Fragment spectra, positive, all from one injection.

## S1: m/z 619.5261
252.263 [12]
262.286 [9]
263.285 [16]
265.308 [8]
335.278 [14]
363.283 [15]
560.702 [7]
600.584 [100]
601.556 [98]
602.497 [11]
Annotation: Likely inorganic or metal-containing ion. This scan alone may not settle the call. Confidence 0.78. RT = 24.2 min

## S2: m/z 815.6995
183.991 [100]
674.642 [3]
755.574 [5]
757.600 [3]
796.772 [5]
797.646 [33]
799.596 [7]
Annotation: Likely the lipid SM 42:1;O2 (C47H95N2O6P, [M+H]+). This scan alone may not settle the call. Confidence 0.77. RT = 24.9 min.
Peak formulas, by exact mass: 183.991: C7H5O4P+•

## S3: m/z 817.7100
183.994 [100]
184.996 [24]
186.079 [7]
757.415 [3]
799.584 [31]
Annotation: Ion formula probably C47H98N2O6P+. This scan alone may not settle the call. RT = 24.4 min

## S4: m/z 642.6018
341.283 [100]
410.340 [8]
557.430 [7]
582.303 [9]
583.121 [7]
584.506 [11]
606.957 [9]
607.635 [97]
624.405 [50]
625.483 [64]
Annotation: Ion formula probably C39H80NO5+. RT = 25.0 min

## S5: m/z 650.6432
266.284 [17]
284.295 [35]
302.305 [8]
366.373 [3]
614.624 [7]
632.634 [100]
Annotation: A weak lead: Cer 42:1;O2, C42H83NO3, [M+H]+. Confidence 0.67. RT = 24.7 min.
Peak formulas, by exact mass: 266.284: C18H36N+; 284.295: C18H38NO+; 302.305: C18H40NO2+; 614.624: C42H80NO+ (loss of 2 H2O); 632.634: C42H82NO2+ (loss of H2O)

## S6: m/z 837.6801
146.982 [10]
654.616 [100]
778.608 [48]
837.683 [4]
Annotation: Likely the lipid SM 42:1;O2 (C47H95N2O6P, [M+Na]+). Confidence 0.83. RT = 24.3 min.
Peak formulas, by exact mass: 146.982: C2H5NaO4P+; 778.608: C44H86NNaO6P+ (loss of C3H9N); 837.683: C47H95N2NaO6P+ (precursor)

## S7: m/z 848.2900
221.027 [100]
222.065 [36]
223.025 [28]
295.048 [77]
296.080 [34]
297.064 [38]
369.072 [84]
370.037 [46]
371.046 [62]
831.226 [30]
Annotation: Likely siloxane background ion. This scan alone may not settle the call. Confidence 0.93. RT = 24.5 min

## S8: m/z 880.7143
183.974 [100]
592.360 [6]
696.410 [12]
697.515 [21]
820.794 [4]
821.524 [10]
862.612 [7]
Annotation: Ion formula probably C52H99NO7P+. This scan alone may not settle the call. Some main peaks are unassigned, so the spectrum may be mixed. RT = 24.3 min

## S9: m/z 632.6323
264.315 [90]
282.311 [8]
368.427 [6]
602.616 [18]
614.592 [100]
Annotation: Composition C42H82NO2+; not identified further. This scan alone may not settle the call. Some main peaks are unassigned, so the spectrum may be mixed. RT = 25.3 min

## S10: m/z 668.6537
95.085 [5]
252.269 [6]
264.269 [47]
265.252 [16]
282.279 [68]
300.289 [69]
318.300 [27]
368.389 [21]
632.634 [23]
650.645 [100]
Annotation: Likely the lipid Cer 42:0;O3 (C42H85NO4, [M+H]+). Confidence 0.72. RT = 24.8 min.
Peak formulas, by exact mass: 95.085: C7H11+; 252.269: C17H34N+; 264.269: C18H34N+; 265.252: C18H33O+; 282.279: C18H36NO+; 300.289: C18H38NO2+; 318.300: C18H40NO3+; 368.389: C24H50NO+; 632.634: C42H82NO2+ (loss of 2 H2O); 650.645: C42H84NO3+ (loss of H2O)

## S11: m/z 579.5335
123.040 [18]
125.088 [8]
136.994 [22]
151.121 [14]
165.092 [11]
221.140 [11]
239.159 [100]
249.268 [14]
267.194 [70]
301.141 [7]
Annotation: Composition C37H71O4+; not identified further. This scan alone may not settle the call. RT = 24.1 min

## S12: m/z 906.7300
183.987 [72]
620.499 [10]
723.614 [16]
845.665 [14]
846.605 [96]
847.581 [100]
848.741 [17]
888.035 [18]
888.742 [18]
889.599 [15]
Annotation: Ion formula probably C54H101NO7P+. This scan alone may not settle the call. RT = 24.8 min

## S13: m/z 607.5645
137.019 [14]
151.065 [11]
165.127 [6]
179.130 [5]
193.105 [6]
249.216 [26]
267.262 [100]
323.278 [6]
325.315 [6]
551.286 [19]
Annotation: Composition C39H75O4+; not identified further. This scan alone may not settle the call. RT = 25.0 min

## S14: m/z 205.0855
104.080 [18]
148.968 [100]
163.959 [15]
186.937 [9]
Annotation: Composition C12H13O3+; not identified further. This scan alone may not settle the call. Some main peaks are unassigned, so the spectrum may be mixed. RT = 24.9 min

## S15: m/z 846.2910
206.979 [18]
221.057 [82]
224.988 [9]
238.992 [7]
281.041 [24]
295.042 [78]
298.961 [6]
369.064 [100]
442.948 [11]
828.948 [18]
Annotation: Likely siloxane background ion. This scan alone may not settle the call. Confidence 0.93. RT = 24.4 min

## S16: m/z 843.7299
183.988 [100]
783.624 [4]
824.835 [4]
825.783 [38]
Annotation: Ion formula probably C49H100N2O6P+. This scan alone may not settle the call. RT = 25.1 min

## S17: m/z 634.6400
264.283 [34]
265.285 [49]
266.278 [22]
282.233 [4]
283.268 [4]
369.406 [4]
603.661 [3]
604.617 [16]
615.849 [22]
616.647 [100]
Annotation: Ion formula probably C42H82NO2+. What was isolated is the M+2 isotope of that ion. RT = 25.3 min

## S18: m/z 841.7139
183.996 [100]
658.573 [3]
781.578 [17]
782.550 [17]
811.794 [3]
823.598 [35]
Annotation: Composition C49H98N2O6P+; not identified further. This scan alone may not settle the call. RT = 24.1 min

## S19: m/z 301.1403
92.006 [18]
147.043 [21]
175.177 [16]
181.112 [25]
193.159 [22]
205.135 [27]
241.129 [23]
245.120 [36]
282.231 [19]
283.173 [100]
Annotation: Ion formula probably C16H22NaO4+. RT = 24.5 min

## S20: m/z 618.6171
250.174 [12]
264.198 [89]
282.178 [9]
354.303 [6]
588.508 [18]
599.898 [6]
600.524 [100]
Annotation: Composition C41H80NO2+; not identified further. This scan alone may not settle the call. Some main peaks are unassigned, so the spectrum may be mixed. RT = 24.8 min

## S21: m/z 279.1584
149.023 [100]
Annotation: Ion C16H23O4+, likely [M+H]+ of C16H22O4; structure open. Likely class: Benzene and substituted derivatives. Confidence 0.77. RT = 25.1 min.
Peak formulas, by exact mass: 149.023: C8H5O3+
Candidates for C16H22O4 [M+H]+, with the chance of each: Dibutyl phthalate, CCCCOC(=O)c1ccccc1C(=O)OCCCC (0.27); Octyl hydrogen phthalate, CCCCCCCCOC(=O)c1ccccc1C(=O)O (0.07); Diisobutyl phthalate, CC(C)COC(=O)c1ccccc1C(=O)OCC(C)C (0.07); other (0.59)

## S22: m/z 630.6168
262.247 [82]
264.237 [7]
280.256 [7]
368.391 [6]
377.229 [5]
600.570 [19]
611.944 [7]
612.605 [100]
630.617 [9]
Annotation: Likely inorganic or metal-containing ion. Confidence 0.80. RT = 24.7 min

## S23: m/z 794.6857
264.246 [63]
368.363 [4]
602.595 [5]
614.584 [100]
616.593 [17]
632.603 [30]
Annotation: Ion C48H92NO7+, likely [M+H-H2O]+ of C48H93NO8; structure open. Likely class: Sphingolipids. This scan alone may not settle the call. Confidence 0.92. RT = 24.4 min.
Peak formulas, by exact mass: 616.593: C45H76+•

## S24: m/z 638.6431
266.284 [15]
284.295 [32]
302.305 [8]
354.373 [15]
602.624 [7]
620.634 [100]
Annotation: Likely the lipid Cer 41:0;O2 (C41H83NO3, [M+H]+). Confidence 0.82. RT = 25.2 min.
Peak formulas, by exact mass: 266.284: C18H36N+; 284.295: C18H38NO+; 302.305: C18H40NO2+; 354.373: C23H48NO+; 602.624: C41H80NO+ (loss of 2 H2O); 620.634: C41H82NO2+ (loss of H2O)

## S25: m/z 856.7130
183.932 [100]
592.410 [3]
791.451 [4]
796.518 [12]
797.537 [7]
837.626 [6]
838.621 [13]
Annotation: Ion formula probably C50H99NO7P+. This scan alone may not settle the call. Some main peaks are unassigned, so the spectrum may be mixed. RT = 24.7 min

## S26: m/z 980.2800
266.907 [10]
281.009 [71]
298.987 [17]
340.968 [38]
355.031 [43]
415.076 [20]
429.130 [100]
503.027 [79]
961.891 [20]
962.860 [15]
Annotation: Likely siloxane background ion. This scan alone may not settle the call. Confidence 0.93. RT = 24.6 min

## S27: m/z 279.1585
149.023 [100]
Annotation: Ion C16H23O4+, likely [M+H]+ of C16H22O4; structure open. Likely class: Benzene and substituted derivatives. Confidence 0.97. RT = 24.6 min.
Peak formulas, by exact mass: 149.023: C8H5O3+
Candidates for C16H22O4 [M+H]+, with the chance of each: Dibutyl phthalate, CCCCOC(=O)c1ccccc1C(=O)OCCCC (0.30); Diisobutyl phthalate, CC(C)COC(=O)c1ccccc1C(=O)OCC(C)C (0.11); MEHP, CCCCC(CC)COC(=O)c1ccccc1C(=O)O (0.07); Octyl hydrogen phthalate, CCCCCCCCOC(=O)c1ccccc1C(=O)O (0.05); other (0.47)

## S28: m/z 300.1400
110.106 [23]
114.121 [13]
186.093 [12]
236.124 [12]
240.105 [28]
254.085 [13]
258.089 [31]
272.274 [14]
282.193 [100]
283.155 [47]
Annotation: Precursor loses CH2O2 + H2O to 236.124. RT = 24.9 min

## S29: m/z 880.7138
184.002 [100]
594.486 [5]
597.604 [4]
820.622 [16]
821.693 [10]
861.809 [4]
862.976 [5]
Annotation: Likely the lipid PC O-44:4 (C52H98NO7P, [M+H]+). This scan alone may not settle the call. Confidence 0.75. RT = 24.8 min.
Peak formulas, by exact mass: 594.486: C32H69NO6P+

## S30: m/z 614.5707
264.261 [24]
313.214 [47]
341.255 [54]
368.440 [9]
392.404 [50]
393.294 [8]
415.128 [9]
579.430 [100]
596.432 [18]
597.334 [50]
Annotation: Ion formula probably C37H76NO5+. This scan alone may not settle the call. RT = 24.2 min

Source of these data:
Species: Homo sapiens
Acquired on: LTQ Velos ETD
Study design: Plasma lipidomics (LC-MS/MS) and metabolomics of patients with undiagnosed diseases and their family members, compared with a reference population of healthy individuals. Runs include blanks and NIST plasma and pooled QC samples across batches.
Method: LC-MS/MS lipidomics, positive mode
Material: blood plasma
Clinical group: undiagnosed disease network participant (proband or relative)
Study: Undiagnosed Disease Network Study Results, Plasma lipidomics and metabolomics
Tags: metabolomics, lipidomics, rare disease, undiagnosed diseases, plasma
